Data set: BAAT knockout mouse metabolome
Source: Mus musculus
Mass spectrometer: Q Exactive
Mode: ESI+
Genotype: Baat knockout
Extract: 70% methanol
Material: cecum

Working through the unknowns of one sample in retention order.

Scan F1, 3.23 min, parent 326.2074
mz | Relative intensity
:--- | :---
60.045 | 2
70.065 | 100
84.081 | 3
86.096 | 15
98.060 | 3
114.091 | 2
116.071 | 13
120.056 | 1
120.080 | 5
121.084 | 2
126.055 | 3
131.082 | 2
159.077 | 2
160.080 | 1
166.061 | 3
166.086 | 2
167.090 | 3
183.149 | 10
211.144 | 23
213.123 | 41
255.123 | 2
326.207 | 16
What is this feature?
[M+H]+ of C16H27N3O4; a weak lead is Ile-Pro-Pro, CCC(C)C(N)C(=O)N1CCCC1C(=O)N1CCCC1C(=O)O or something close to it. Likely class: Polypeptides.
Ranked candidates for C16H27N3O4 [M+H]+: 57% Ile-Pro-Pro, CCC(C)C(N)C(=O)N1CCCC1C(=O)N1CCCC1C(=O)O; 13% Leu-Pro-Pro, CC(C)CC(N)C(=O)N1CCCC1C(=O)N1CCCC1C(=O)O; 30% not listed
Annotated peaks: 70.065 C4H8N+; 86.096 C5H12N+; 116.071 C5H10NO2+; 120.080 C8H10N+; 183.149 C10H19N2O+; 211.144 C11H19N2O2+; 213.123 C10H17N2O3+; 326.207 precursor

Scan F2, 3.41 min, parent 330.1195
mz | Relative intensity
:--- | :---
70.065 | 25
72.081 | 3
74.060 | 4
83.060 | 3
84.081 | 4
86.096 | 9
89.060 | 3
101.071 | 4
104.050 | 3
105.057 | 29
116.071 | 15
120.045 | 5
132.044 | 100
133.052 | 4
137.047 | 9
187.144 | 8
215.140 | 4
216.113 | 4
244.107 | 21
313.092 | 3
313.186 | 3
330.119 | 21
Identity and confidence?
C15H16N5O4+; most likely C15H15N5O4 as [M+H]+. No structure assigned.
Annotated peaks: 70.065 C4H8N+; 105.057 C7H7N+•; 116.071 C5H10NO2+; 120.045 C7H6NO+; 132.044 C8H6NO+; 244.107 C13H14N3O2+ (C2H2N2O2 lost); 330.119 precursor

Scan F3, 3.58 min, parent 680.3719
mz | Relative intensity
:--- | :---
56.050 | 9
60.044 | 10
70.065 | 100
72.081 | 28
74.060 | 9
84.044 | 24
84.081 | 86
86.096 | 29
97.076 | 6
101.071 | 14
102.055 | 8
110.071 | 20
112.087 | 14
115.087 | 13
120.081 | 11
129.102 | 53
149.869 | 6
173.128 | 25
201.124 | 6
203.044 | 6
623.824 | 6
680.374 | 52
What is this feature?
C30H50N9O9+; most likely C30H49N9O9 as [M+H]+. No structure assigned. Likely class: Polypeptides. This scan alone may not settle the call.
Annotated peaks: 56.050 C3H6N+; 60.044 C2H6NO+; 70.065 C4H8N+; 72.081 C4H10N+; 74.060 C3H8NO+; 84.044 C4H6NO+; 84.081 C5H10N+; 86.096 C5H12N+; 97.076 C5H9N2+; 101.071 C4H9N2O+; 102.055 C4H8NO2+; 110.071 C5H8N3+; 112.087 C5H10N3+; 115.087 C5H11N2O+; 120.081 C8H10N+; 129.102 C6H13N2O+; 173.128 C8H17N2O2+; 201.124 C9H17N2O3+; 203.044 C10H7N2O3+; 680.374 precursor

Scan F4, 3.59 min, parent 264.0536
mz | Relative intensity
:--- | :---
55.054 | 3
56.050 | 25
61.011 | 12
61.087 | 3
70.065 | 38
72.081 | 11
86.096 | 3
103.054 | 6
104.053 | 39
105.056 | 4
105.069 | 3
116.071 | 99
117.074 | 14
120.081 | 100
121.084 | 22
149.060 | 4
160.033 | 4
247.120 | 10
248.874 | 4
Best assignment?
Ranked ion formulas (unconfirmed): C9H14NO6S+ 0.84. Top candidate: [M+H]+ of C9H13NO6S. Under C9H14NO6S+: fragments: 120.081 C8H10N+, 116.071 C5H10NO2+, 104.053 C4H10NS+, 103.054 C8H7+, 72.081 C4H10N+, 70.065 C4H8N+, 61.011 C2H5S+, 56.050 C3H6N+. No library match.

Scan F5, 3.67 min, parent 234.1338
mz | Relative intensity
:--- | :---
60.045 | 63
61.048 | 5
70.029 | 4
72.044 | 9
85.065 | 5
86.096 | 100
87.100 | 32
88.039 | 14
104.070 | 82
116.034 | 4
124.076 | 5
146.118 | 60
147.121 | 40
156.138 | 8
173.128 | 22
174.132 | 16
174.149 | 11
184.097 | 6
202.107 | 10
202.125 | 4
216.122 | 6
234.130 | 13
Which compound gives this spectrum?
C10H20NO5+; most likely C10H19NO5 as [M+H]+. No structure assigned. Likely class: Carboxylic acids and derivatives. This scan alone may not settle the call.
Ranked candidates for C10H19NO5 [M+H]+: 13% Methyl pantothenate, COC(=O)CCNC(=O)C(O)C(C)(C)CO; 87% not listed
Annotated peaks: 60.045 C2H6NO+; 70.029 C3H4NO+; 72.044 C3H6NO+; 85.065 C5H9O+; 86.096 C5H12N+; 88.039 C3H6NO2+; 104.070 C4H10NO2+; 124.076 C7H10NO+; 146.118 C7H16NO2+ (C3H4O3 lost); 156.138 C9H18NO+ (CH2O4 lost); 184.097 C9H14NO3+ (CH6O2 lost); 202.107 C9H16NO4+ (CH4O lost); 216.122 C10H18NO4+ (H2O lost)

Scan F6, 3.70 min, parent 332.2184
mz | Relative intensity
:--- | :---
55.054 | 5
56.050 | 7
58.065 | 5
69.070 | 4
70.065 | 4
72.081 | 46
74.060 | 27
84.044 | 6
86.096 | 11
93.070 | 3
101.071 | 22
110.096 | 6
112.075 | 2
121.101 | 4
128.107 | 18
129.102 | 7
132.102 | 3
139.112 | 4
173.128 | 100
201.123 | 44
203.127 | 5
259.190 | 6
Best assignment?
C15H30N3O5+; most likely C15H29N3O5 as [M+H]+. No structure assigned.
Ranked candidates for C15H29N3O5 [M+H]+: 20% Thr-Val-Leu, CC(C)CC(NC(=O)C(NC(=O)C(N)C(C)O)C(C)C)C(=O)O; 14% Thr-Val-Ile, CCC(C)C(NC(=O)C(NC(=O)C(N)C(C)O)C(C)C)C(=O)O; 66% not listed
Annotated peaks: 55.054 C4H7+; 56.050 C3H6N+; 58.065 C3H8N+; 69.070 C5H9+; 72.081 C4H10N+; 74.060 C3H8NO+; 84.044 C4H6NO+; 86.096 C5H12N+; 101.071 C4H9N2O+; 110.096 C7H12N+; 128.107 C7H14NO+; 129.102 C6H13N2O+; 139.112 C9H15O+; 173.128 C8H17N2O2+; 201.123 C9H17N2O3+; 259.190 C14H27O4+ (CH3N3O lost)

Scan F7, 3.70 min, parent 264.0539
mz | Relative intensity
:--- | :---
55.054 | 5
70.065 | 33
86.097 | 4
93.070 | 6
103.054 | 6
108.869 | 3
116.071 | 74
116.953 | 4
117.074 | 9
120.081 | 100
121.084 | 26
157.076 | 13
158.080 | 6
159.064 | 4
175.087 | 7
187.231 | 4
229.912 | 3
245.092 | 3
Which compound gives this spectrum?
Low-mass fragments fit 157.076 C10H9N2+, 120.081 C8H10N+, 116.071 C5H10NO2+, 103.054 C8H7+, 93.070 C7H9+, 70.065 C4H8N+. Commonly read as 120.081 (phenylalanine immonium), 70.065 (proline immonium), though other structures fit. Ranked ion formulas (unconfirmed): C12H11ClN3O2+ 0.22; C9H14NO6S+ 0.12. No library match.

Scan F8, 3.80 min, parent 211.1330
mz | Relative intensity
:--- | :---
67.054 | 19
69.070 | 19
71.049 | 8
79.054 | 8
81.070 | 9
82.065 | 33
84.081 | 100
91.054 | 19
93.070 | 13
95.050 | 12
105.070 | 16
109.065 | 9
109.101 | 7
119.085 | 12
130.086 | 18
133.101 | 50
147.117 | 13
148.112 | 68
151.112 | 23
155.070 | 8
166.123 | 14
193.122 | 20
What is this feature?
Mass differences fit H2O to 193.122, C2H4O2 to 151.112, CH2O2 + H2O to 147.117. Low-mass fragments fit 166.123 C10H16NO+, 155.070 C8H11O3+, 151.112 C10H15O+, 148.112 C10H14N+, 147.117 C11H15+, 133.101 C10H13+, 119.085 C9H11+, 109.101 C8H13+, 109.065 C7H9O+, 105.070 C8H9+, 95.050 C6H7O+, 93.070 C7H9+, 91.054 C7H7+, 81.070 C6H9+, 79.054 C6H7+, 71.049 C4H7O+, 69.070 C5H9+, 67.054 C5H7+. Commonly read as 91.054 (benzyl or tropylium), though other structures fit. No confident formula. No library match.

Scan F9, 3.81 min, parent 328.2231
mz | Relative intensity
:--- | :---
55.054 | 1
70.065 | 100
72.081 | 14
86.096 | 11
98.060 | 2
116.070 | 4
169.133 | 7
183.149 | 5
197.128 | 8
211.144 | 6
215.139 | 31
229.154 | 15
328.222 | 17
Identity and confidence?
[M+H]+ of C16H29N3O4; a weak lead is CCC(C)C(NC(=O)C1CCCN1C(=O)C(N)C(C)C)C(=O)O or something close to it.
Ranked candidates for C16H29N3O4 [M+H]+: 28% Ile-Pro-Val, CCC(C)C(N)C(=O)N1CCCC1C(=O)NC(C(=O)O)C(C)C; 10% Leu-Pro-Val, CC(C)CC(N)C(=O)N1CCCC1C(=O)NC(C(=O)O)C(C)C; 3% CCC(C)C(NC(=O)C1CCCN1C(=O)C(N)C(C)C)C(=O)O; 59% not listed
Annotated peaks: 70.065 C4H8N+; 72.081 C4H10N+; 86.096 C5H12N+; 116.070 C5H10NO2+; 169.133 C9H17N2O+; 183.149 C10H19N2O+; 197.128 C10H17N2O2+; 211.144 C11H19N2O2+; 215.139 C10H19N2O3+; 229.154 C11H21N2O3+ (C5H9NO lost); 328.222 precursor

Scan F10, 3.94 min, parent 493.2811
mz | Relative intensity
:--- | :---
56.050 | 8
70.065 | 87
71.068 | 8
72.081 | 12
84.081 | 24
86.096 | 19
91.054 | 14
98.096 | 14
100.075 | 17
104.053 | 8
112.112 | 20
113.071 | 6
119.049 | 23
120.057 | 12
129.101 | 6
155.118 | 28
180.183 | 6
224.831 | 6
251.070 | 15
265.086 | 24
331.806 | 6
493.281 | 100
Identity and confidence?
[M+H]+ of C28H36N4O4; a weak lead is O=C1C2c3cc(ccc3OC2c2ccc(O)cc2)C2CC(O)=NCCCN1CCCCNCCCN2 or something close to it. This scan alone may not settle the call.
Ranked candidates for C28H36N4O4 [M+H]+: 28% O=C1C2c3cc(ccc3OC2c2ccc(O)cc2)C2CC(O)=NCCCN1CCCCNCCCN2; 10% O=C1CC2NCCCNCCCCN(CCCN1)C(=O)C=Cc1ccc(O)c(c1)Oc1ccc2cc1; 9% O=C1CC2NCCCNCCCCN(CCCN1)C(=O)C1c3c(cccc32)OC1c1ccc(O)cc1; 5% O=C1CC2NCCCCNCCCN(CCCN1)C(=O)C1c3cc2ccc3OC1c1ccc(O)cc1; 48% not listed
Annotated peaks: 56.050 C3H6N+; 70.065 C4H8N+; 72.081 C4H10N+; 84.081 C5H10N+; 86.096 C5H12N+; 91.054 C7H7+; 98.096 C6H12N+; 100.075 C5H10NO+; 112.112 C7H14N+; 113.071 C5H9N2O+; 119.049 C8H7O+; 120.057 C8H8O+•; 155.118 C8H15N2O+; 251.070 C16H11O3+; 265.086 C17H13O3+; 493.281 precursor

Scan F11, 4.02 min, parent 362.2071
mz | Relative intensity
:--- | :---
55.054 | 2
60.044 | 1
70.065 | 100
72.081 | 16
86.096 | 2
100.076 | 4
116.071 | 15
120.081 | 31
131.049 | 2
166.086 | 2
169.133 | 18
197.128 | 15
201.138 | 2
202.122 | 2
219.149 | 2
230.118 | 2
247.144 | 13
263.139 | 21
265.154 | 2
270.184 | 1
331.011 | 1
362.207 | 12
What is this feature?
[M+H]+ of C19H27N3O4; probably Val-Phe-Pro, CC(C)C(N)C(=O)NC(Cc1ccccc1)C(=O)N1CCCC1C(=O)O or a near isomer. Likely class: Carboxylic acids and derivatives.
Ranked candidates for C19H27N3O4 [M+H]+: 76% Val-Phe-Pro, CC(C)C(N)C(=O)NC(Cc1ccccc1)C(=O)N1CCCC1C(=O)O; 3% Val-Pro-Phe, CC(C)C(N)C(=O)N1CCCC1C(=O)NC(Cc1ccccc1)C(=O)O; 21% not listed
Annotated peaks: 70.065 C4H8N+; 72.081 C4H10N+; 100.076 C5H10NO+; 116.071 C5H10NO2+; 120.081 C8H10N+; 169.133 C9H17N2O+; 197.128 C10H17N2O2+; 247.144 C14H19N2O2+; 263.139 C14H19N2O3+ (C5H9NO lost); 362.207 precursor

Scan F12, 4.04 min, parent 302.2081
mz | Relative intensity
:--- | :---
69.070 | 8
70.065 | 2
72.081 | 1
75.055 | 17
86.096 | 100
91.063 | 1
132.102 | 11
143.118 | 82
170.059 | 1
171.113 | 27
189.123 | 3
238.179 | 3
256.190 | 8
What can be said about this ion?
[M+H]+ of C14H27N3O4; a weak lead is Gly-Leu-Ile, CCC(C)C(NC(=O)C(CC(C)C)NC(=O)CN)C(=O)O or something close to it.
Ranked candidates for C14H27N3O4 [M+H]+: 17% Gly-Ile-Ile, CCC(C)C(NC(=O)C(NC(=O)CN)C(C)CC)C(=O)O; 5% Gly-Leu-Ile, CCC(C)C(NC(=O)C(CC(C)C)NC(=O)CN)C(=O)O; 4% Gly-Ile-Leu, CCC(C)C(NC(=O)CN)C(=O)NC(CC(C)C)C(=O)O; 74% not listed
Annotated peaks: 69.070 C5H9+; 75.055 C2H7N2O+; 86.096 C5H12N+; 132.102 C6H14NO2+; 143.118 C7H15N2O+; 171.113 C8H15N2O2+

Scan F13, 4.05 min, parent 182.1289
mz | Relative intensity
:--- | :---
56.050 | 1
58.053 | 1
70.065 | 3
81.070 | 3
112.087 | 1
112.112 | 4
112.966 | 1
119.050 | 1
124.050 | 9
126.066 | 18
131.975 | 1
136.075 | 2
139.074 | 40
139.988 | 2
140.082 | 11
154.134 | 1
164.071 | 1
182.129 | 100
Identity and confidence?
C9H16N3O+; most likely C9H15N3O as [M+H]+. No structure assigned.
Annotated peaks: 70.065 C4H8N+; 81.070 C6H9+; 112.112 C7H14N+ (C2H2N2O lost); 124.050 C5H6N3O+ (C4H10 lost); 126.066 C5H8N3O+ (C4H8 lost); 136.075 C8H10NO+ (CH6N2 lost); 139.074 C6H9N3O+•; 140.082 C6H10N3O+ (C3H6 lost); 182.129 precursor

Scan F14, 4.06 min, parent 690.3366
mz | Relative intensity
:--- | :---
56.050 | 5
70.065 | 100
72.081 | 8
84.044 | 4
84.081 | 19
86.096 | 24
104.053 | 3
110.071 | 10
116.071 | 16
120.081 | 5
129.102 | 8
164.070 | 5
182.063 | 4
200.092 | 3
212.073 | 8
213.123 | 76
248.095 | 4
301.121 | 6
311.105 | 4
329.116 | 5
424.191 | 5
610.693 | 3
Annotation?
C30H52N5O11S+; most likely C30H51N5O11S as [M+H]+. No structure assigned.
Ranked candidates for C30H51N5O11S [M+H]+: 20% CSCCC(NCC(=O)C(O)C(O)C(O)CO)C(=O)NC(C)C(=O)NC(CC(C)C)C(=O)N1CCCC1C(=O)N1CCCC1C(=O)O (in silico); 80% not listed
Annotated peaks: 56.050 C3H6N+; 70.065 C4H8N+; 72.081 C4H10N+; 84.044 C4H6NO+; 84.081 C5H10N+; 86.096 C5H12N+; 110.071 C5H8N3+; 116.071 C5H10NO2+; 120.081 C8H10N+; 129.102 C6H13N2O+; 164.070 C9H10NO2+; 212.073 C10H14NO2S+; 213.123 C10H17N2O3+; 248.095 C10H18NO4S+

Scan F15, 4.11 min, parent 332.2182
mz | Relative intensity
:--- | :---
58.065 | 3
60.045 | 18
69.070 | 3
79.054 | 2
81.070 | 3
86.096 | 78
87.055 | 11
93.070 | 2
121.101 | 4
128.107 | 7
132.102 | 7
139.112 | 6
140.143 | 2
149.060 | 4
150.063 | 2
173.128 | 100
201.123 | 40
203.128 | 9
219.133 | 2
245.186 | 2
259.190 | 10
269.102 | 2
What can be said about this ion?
[M+H]+ of C15H29N3O5; a weak lead is Ser-Ile-Leu, CCC(C)C(NC(=O)C(N)CO)C(=O)NC(CC(C)C)C(=O)O or something close to it. Likely class: Carboxylic acids and derivatives.
Ranked candidates for C15H29N3O5 [M+H]+: 16% Ser-Ile-Ile, CCC(C)C(NC(=O)C(NC(=O)C(N)CO)C(C)CC)C(=O)O; 10% Ser-Ile-Leu, CCC(C)C(NC(=O)C(N)CO)C(=O)NC(CC(C)C)C(=O)O; 4% Ser-Leu-Leu, CC(C)CC(NC(=O)C(CC(C)C)NC(=O)C(N)CO)C(=O)O; 4% Ser-Leu-Ile, CCC(C)C(NC(=O)C(CC(C)C)NC(=O)C(N)CO)C(=O)O; 66% not listed
Annotated peaks: 60.045 C2H6NO+; 86.096 C5H12N+; 87.055 C3H7N2O+; 128.107 C7H14NO+; 132.102 C6H14NO2+; 139.112 C9H15O+; 173.128 C8H17N2O2+; 201.123 C9H17N2O3+; 259.190 C14H27O4+ (CH3N3O lost)
